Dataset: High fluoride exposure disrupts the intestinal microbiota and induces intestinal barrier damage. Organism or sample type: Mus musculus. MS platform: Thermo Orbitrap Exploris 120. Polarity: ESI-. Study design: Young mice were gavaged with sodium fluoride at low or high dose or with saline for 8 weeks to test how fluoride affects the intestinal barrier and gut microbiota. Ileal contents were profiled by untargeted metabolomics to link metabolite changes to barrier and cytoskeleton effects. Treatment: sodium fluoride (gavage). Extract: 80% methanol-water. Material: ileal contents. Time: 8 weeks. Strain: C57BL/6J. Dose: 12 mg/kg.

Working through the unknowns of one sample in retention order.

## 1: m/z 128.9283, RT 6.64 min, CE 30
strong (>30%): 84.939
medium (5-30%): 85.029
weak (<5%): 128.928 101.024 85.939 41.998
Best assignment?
Reads as inorganic or metal-containing ion.

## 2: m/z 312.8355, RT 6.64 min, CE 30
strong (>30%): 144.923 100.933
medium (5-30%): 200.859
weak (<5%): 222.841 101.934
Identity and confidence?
Reads as inorganic or metal-containing ion.

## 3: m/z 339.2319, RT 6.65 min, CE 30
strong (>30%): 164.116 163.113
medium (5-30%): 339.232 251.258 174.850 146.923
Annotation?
C23H31O2-; most likely C23H32O2 as [M-H]-. No structure assigned. Class: Benzene and substituted derivatives.
Annotated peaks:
339.232: C23H31O2- precursor
163.113: C11H15O-
Chance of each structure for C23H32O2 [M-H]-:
2,2`-Methylenebis(6-tert-butyl-p-cresol), Cc1cc(Cc2cc(C)cc(C(C)(C)C)c2O)c(O)c(C(C)(C)C)c1: 0.41
other: 0.59

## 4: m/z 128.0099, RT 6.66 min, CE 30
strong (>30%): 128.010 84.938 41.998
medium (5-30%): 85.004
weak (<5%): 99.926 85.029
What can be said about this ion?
Composition C3H2N3O3-; not identified further.
Annotated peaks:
128.010: C3H2N3O3- precursor
85.004: C2HN2O2- loss of HNCO
41.998: CNO- loss of C2H2N2O2

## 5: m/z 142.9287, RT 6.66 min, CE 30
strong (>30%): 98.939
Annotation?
Reads as inorganic or metal-containing ion. A better scan would help confirm this.

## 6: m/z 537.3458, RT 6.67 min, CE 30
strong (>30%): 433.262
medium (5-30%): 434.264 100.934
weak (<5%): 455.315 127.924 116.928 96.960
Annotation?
Ranked ion formulas (unconfirmed): C27H53O8S-, score 0.17. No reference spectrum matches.

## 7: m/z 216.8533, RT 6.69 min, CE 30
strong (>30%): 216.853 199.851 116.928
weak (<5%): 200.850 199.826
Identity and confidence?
Reads as inorganic or metal-containing ion.

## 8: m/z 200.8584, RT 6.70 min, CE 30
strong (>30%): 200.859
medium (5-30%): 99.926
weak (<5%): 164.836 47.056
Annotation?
Reads as inorganic or metal-containing ion. A better scan would help confirm this.

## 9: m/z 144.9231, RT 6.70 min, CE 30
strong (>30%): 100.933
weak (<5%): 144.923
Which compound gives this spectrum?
Reads as inorganic or metal-containing ion. A better scan would help confirm this.

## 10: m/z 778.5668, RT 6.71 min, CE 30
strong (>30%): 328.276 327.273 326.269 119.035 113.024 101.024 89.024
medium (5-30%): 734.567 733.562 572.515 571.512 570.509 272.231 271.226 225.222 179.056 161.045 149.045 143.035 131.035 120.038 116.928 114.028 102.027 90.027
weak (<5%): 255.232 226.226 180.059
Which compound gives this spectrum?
Composition C41H80NO12-; not identified further.
Annotated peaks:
572.515: C38H68O3-•
570.509: C34H68NO5-
326.269: C19H36NO3-
271.226: C16H31O3-
255.232: C16H31O2-
225.222: C15H29O-
179.056: C6H11O6-
161.045: C6H9O5-
149.045: C5H9O5-
143.035: C6H7O4-
131.035: C5H7O4-
119.035: C4H7O4-
113.024: C5H5O3-
101.024: C4H5O3-
89.024: C3H5O3-

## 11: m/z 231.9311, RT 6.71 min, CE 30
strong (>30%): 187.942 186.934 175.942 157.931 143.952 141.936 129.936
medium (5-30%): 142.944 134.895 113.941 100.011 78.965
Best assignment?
Reads as inorganic or metal-containing ion.

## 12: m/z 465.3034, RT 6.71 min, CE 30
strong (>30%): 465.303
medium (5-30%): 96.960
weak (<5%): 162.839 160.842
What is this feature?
[M-H]- of C27H46O4S; a weak lead is cholesterol sulfate, CC(C)CCCC(C)C1CCC2C3CC=C4CC(OS(=O)(=O)O)CCC4(C)C3CCC12C or something close to it. Class: Steroids and steroid derivatives.
Annotated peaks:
465.303: C27H45O4S- precursor
96.960: HO4S-
Chance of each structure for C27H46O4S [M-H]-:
cholesterol sulfate, CC(C)CCCC(C)C1CCC2C3CC=C4CC(OS(=O)(=O)O)CCC4(C)C3CCC12C: 0.41
CC(CCC(C)(C)C)C1CCC2C3CC=C4CC(OS(=O)(=O)O)CCC4(C)C3CCC12C: 0.10
CC(C)CCCC(C)C1CC2C3CC=C4CC(OS(=O)(=O)O)CCC4(C)C3CCC2(C)C1: 0.06
CC(C)CCCC(C)C1CCC2C3CC=C4CCCC(OS(=O)(=O)O)C4(C)C3CCC12C: 0.05
CC(C)CCCC(C)C1CCC2C3CC=C4C(OS(=O)(=O)O)CCCC4(C)C3CCC12C: 0.05
other: 0.33

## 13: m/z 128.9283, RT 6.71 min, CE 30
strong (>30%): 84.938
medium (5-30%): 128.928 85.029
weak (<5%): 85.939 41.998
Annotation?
Reads as inorganic or metal-containing ion.

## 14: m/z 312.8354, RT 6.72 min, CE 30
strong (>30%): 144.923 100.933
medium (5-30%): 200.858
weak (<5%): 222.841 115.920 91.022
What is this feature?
Reads as inorganic or metal-containing ion.

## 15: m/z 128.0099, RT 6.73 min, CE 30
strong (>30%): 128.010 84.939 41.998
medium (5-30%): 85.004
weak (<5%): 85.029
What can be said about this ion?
Composition C3H2N3O3-; not identified further.

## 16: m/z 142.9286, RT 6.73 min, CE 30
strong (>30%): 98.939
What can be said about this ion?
Reads as inorganic or metal-containing ion. A better scan would help confirm this.

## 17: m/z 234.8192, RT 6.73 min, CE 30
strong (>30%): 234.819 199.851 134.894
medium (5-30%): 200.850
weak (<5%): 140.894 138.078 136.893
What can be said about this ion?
Reads as inorganic or metal-containing ion.

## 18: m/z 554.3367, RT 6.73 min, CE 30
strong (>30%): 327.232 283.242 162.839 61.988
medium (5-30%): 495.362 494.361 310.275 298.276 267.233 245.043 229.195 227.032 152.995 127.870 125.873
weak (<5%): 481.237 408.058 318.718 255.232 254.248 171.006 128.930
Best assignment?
Ranked ion formulas (unconfirmed): C26H54NO7P2-, score 0.79. If C26H54NO7P2-: assigned ions: 310.275 C19H36NO2-, 283.242 C21H31-, 267.233 C17H31O2-, 255.232 C16H31O2-. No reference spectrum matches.

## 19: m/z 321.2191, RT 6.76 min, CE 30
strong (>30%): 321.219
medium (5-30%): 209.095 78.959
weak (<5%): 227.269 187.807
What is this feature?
[M-H]- of C16H35O4P; a weak lead is Bis(2-ethylhexyl) phosphate, CCCCC(CC)COP(=O)(O)OCC(CC)CCCC or something close to it. Class: Organic phosphoric acids and derivatives.
Annotated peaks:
321.219: C16H34O4P- precursor
209.095: C8H18O4P-
78.959: O3P-
Chance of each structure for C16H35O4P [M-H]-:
Bis(2-ethylhexyl) phosphate, CCCCC(CC)COP(=O)(O)OCC(CC)CCCC: 0.36
dioctyl hydrogen phosphate, CCCCCCCCOP(=O)(O)OCCCCCCCC: 0.05
hexadecyl dihydrogen phosphate, CCCCCCCCCCCCCCCCOP(=O)(O)O: 0.05
dioctan-2-yl hydrogen phosphate, CCCCCCC(C)OP(=O)(O)OC(C)CCCCCC: 0.03
other: 0.51
